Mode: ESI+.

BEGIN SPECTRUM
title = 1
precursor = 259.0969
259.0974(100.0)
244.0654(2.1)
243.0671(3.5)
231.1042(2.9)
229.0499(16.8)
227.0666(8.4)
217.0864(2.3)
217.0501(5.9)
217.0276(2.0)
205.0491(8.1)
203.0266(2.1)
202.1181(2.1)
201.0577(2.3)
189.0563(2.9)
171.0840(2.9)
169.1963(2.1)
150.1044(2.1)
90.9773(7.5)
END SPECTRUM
Composition C15H15O4+; not identified further. Observed at 13.1 min.

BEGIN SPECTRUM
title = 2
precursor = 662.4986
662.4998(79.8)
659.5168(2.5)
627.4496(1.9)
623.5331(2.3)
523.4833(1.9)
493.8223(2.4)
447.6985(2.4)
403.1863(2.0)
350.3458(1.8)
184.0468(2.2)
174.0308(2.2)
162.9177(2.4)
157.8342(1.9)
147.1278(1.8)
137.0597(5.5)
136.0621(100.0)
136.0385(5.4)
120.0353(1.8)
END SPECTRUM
Best ion formula, uncertain: C40H64N5O3+. This scan alone may not settle the call. Confidence 0.72. Observed at 12.9 min.
Chance of each structure for C40H63N5O3 [M+H]+: 0.24 adenosylhopane, CC(CCC1OC(n2cnc3c(N)ncnc32)C(O)C1O)C1CCC2(C)C1CCC1(C)C2CCC2C3(C)CCCC(C)(C)C3CCC21C | 0.08 CC(CCC1OC(n2cnc3c(N)ncnc32)C(O)C1O)C1CC2CCC3(C)C(CCC4C5(C)CCCC(C)(C)C5CCC43C)C2(C)C1 | 0.68 other
Fragment ions: 136.0385 C7H6NO2+ | 136.0621 C5H6N5+ | 137.0597 C8H9O2+ | 662.4998 precursor

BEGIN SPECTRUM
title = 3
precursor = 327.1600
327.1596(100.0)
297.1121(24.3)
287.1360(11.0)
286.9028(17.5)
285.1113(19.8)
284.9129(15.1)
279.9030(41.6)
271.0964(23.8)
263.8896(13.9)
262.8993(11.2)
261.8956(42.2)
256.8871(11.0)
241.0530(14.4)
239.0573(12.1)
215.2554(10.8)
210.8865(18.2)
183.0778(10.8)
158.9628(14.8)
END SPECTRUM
Best ion formula, uncertain: C20H23O4+. This scan alone may not settle the call. Some main peaks are unassigned, so the spectrum may be mixed. Observed at 13.0 min.

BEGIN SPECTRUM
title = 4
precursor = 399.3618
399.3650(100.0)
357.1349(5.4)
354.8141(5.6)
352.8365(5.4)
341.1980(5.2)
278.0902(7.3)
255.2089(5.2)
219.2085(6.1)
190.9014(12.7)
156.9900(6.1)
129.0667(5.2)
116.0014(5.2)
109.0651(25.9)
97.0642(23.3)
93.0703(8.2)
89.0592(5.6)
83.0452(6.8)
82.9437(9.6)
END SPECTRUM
Best ion formula, uncertain: C28H47O+. Observed at 13.2 min.

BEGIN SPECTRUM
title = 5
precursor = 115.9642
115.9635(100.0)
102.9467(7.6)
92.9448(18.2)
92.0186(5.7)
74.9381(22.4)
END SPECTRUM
Probably not a sample metabolite as such: nickel adduct ion, NiC2H4NO+. Confidence 0.58. Observed at 12.8 min.

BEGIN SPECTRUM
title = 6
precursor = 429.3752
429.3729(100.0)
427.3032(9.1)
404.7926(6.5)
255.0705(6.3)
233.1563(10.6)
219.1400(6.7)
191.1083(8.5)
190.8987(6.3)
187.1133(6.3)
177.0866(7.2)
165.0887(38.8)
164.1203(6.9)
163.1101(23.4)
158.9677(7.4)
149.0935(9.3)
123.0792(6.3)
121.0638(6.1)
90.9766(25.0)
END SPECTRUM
Composition C29H49O2+; not identified further. This scan alone may not settle the call. Observed at 13.4 min.

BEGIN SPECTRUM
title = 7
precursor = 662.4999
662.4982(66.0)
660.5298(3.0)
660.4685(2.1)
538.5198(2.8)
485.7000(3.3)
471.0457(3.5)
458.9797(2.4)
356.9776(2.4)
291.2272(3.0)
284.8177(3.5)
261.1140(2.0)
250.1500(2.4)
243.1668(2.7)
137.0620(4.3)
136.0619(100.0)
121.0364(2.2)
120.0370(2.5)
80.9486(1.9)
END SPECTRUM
Ion C40H64N5O3+, likely [M+H]+ of C40H63N5O3; structure open. This scan alone may not settle the call. Confidence 0.70. Observed at 12.9 min.
Chance of each structure for C40H63N5O3 [M+H]+: 0.24 adenosylhopane, CC(CCC1OC(n2cnc3c(N)ncnc32)C(O)C1O)C1CCC2(C)C1CCC1(C)C2CCC2C3(C)CCCC(C)(C)C3CCC21C | 0.12 CC(CCC1OC(n2cnc3c(N)ncnc32)C(O)C1O)C1CC2CCC3(C)C(CCC4C5(C)CCCC(C)(C)C5CCC43C)C2(C)C1 | 0.64 other
Fragment ions: 136.0619 C5H6N5+ | 662.4982 precursor

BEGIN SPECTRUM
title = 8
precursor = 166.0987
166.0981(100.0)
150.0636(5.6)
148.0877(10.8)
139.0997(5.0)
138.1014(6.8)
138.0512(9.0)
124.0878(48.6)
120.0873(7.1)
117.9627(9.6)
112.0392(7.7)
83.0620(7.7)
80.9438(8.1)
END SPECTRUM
Best ion formula, uncertain: C8H12N3O+. This scan alone may not settle the call. Confidence 0.69. Observed at 13.6 min.
Chance of each structure for C8H11N3O [M+H]+: 0.05 N-(2,5-dimethylpyrimidin-4-yl)acetamide, CC(=O)Nc1nc(C)ncc1C (in silico) | 0.04 N-(2,6-dimethylpyrimidin-4-yl)acetamide, CC(=O)Nc1cc(C)nc(C)n1 (in silico) | 0.04 N-(4,6-dimethylpyrimidin-2-yl)acetamide, CC(=O)Nc1nc(C)cc(C)n1 | 0.87 other
Fragment ions: 124.0878 C6H10N3+ loss of C2H2O | 138.1014 C7H12N3+ loss of CO | 148.0877 C8H10N3+ loss of H2O | 166.0981 precursor

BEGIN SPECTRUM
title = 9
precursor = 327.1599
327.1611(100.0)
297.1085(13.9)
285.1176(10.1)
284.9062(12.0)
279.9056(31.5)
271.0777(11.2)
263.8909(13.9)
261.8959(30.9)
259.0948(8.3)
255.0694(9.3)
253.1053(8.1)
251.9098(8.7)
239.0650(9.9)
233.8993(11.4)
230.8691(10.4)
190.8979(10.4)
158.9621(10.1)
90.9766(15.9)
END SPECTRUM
Best ion formula, uncertain: C20H23O4+. This scan alone may not settle the call. Some main peaks are unassigned, so the spectrum may be mixed. Observed at 13.6 min.

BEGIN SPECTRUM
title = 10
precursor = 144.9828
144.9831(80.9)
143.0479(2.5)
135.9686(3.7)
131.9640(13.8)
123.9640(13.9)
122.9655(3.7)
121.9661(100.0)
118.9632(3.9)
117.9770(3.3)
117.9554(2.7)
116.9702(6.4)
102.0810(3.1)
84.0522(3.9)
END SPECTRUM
Likely inorganic or metal-containing ion. Confidence 0.80. Observed at 13.3 min.

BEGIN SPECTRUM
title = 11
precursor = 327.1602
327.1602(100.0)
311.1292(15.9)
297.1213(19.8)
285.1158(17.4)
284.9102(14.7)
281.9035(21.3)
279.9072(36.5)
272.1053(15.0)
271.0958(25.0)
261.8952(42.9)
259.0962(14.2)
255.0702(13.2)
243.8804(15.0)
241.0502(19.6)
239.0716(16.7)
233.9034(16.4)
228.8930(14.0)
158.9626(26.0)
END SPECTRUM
Best ion formula, uncertain: C20H23O4+. This scan alone may not settle the call. Some main peaks are unassigned, so the spectrum may be mixed. Observed at 13.0 min.

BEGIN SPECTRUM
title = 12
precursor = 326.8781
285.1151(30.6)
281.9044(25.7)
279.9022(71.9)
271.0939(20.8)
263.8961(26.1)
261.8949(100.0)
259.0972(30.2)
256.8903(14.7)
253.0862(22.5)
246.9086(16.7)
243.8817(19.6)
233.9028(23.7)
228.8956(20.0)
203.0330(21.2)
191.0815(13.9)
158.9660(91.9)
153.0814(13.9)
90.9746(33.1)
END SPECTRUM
Likely inorganic or metal-containing ion. This scan alone may not settle the call. Confidence 0.61. Observed at 13.6 min.

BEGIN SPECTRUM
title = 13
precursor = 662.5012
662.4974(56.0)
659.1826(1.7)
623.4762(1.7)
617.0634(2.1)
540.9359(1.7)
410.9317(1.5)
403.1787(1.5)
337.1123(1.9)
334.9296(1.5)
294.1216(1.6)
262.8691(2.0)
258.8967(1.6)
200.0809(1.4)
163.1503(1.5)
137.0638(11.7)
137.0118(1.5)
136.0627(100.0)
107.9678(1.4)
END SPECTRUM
Best ion formula, uncertain: C40H64N5O3+. This scan alone may not settle the call. Confidence 0.74. Observed at 12.9 min.
Fragment ions: 136.0627 C5H6N5+ | 662.4974 precursor

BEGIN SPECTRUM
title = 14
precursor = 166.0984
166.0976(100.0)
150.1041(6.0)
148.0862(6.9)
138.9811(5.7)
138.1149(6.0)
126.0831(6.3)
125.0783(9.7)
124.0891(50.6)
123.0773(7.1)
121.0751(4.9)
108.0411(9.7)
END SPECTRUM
Best ion formula, uncertain: C8H12N3O+. This scan alone may not settle the call. Observed at 13.2 min.

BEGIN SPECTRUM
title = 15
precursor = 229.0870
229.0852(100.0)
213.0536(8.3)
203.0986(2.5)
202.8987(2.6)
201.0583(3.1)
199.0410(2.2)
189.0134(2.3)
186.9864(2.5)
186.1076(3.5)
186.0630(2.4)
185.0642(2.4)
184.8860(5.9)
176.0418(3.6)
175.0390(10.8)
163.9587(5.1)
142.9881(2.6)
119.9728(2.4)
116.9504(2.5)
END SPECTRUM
Best ion formula, uncertain: C14H13O3+. Observed at 13.6 min.

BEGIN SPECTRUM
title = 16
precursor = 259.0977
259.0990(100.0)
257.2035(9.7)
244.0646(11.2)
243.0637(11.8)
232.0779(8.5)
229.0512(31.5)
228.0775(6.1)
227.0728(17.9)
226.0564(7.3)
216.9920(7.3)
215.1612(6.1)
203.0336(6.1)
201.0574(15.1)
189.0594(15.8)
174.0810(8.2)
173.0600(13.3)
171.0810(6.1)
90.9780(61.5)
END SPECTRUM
Ion C15H15O4+, likely [M+H]+ of C15H14O4; structure open. Observed at 13.7 min.

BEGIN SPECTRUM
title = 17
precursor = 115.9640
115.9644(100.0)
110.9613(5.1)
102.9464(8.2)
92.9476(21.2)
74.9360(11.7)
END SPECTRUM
Likely inorganic or metal-containing ion. Confidence 0.80. Observed at 12.8 min.

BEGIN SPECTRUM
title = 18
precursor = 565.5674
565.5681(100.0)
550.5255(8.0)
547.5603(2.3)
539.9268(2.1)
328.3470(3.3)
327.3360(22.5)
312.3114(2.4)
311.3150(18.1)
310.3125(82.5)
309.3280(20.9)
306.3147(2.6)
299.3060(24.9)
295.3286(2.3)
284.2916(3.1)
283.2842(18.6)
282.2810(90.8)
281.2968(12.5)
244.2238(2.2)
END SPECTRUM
[M+H]+ of C36H72N2O2; probably N-[2-(hexadecanoylamino)ethyl]octadecanamide, CCCCCCCCCCCCCCCCCC(=O)NCCNC(=O)CCCCCCCCCCCCCCC or a near isomer. Confidence 0.72. Observed at 13.1 min.
Chance of each structure for C36H72N2O2 [M+H]+: 0.72 N-[2-(hexadecanoylamino)ethyl]octadecanamide, CCCCCCCCCCCCCCCCCC(=O)NCCNC(=O)CCCCCCCCCCCCCCC | 0.28 other
Fragment ions: 281.2968 C18H37N2+ | 282.2810 C18H36NO+ | 299.3060 C18H39N2O+ | 309.3280 C20H41N2+ | 310.3125 C20H40NO+ | 327.3360 C20H43N2O+ | 565.5681 precursor

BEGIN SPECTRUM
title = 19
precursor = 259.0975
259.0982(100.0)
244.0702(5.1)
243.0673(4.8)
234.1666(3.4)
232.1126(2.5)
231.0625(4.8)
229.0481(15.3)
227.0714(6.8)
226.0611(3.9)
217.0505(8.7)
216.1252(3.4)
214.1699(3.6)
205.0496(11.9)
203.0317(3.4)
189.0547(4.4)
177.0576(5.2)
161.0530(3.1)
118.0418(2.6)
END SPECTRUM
Composition C15H15O4+; not identified further. Observed at 13.1 min.

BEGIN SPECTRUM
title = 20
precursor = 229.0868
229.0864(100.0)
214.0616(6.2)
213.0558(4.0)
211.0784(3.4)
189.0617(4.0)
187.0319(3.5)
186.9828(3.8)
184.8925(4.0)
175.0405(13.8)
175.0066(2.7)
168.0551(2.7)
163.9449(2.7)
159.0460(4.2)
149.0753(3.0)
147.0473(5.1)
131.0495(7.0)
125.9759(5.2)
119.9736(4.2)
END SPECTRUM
Best ion formula, uncertain: C14H13O3+. Observed at 13.3 min.

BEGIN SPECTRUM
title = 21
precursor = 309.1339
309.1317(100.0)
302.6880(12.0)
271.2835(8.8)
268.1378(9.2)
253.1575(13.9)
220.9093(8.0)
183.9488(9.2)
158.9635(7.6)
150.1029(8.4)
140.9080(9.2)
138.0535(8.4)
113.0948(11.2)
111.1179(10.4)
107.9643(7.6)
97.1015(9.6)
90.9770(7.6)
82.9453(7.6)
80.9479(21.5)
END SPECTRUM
Best ion formula, uncertain: C16H21O6+. The call may need more than this one scan. Observed at 13.4 min.

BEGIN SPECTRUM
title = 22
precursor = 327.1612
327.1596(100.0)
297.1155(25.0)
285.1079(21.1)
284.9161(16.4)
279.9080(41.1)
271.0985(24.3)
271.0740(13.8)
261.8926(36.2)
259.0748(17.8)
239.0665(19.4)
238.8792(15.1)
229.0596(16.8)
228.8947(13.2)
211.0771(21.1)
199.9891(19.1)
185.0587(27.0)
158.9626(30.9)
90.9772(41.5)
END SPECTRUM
Best ion formula, uncertain: C20H23O4+. This scan alone may not settle the call. Some main peaks are unassigned, so the spectrum may be mixed. Observed at 13.6 min.

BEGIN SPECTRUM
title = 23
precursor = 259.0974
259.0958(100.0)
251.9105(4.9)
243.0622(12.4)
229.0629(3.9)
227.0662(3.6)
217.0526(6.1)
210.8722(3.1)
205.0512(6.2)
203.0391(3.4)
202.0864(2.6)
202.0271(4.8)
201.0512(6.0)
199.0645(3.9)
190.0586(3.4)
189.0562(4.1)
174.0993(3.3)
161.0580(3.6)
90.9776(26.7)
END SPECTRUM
Composition C15H15O4+; not identified further. This scan alone may not settle the call. Observed at 13.6 min.

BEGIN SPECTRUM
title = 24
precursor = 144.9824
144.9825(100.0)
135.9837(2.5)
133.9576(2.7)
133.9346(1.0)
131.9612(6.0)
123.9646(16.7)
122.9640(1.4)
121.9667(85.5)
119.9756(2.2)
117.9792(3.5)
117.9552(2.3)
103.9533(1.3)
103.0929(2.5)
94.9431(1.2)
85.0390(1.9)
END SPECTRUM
Likely inorganic or metal-containing ion. Confidence 0.80. Observed at 13.8 min.

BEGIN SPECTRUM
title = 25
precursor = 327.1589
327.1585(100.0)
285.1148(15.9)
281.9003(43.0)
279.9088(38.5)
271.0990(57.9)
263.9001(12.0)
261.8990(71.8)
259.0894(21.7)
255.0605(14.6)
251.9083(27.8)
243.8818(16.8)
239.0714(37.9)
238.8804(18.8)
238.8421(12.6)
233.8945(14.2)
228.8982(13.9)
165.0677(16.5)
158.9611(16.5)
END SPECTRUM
Best ion formula, uncertain: C20H23O4+. Some main peaks are unassigned, so the spectrum may be mixed. Observed at 13.0 min.

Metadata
Species: Citrus sinensis
Instrument: maXis 4G
Preparation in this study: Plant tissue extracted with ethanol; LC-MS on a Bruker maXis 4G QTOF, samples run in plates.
Material: Roots
Genotype: rootstock: Swingle
Strain: Hamlin
Hlb disease rating: 1
Project: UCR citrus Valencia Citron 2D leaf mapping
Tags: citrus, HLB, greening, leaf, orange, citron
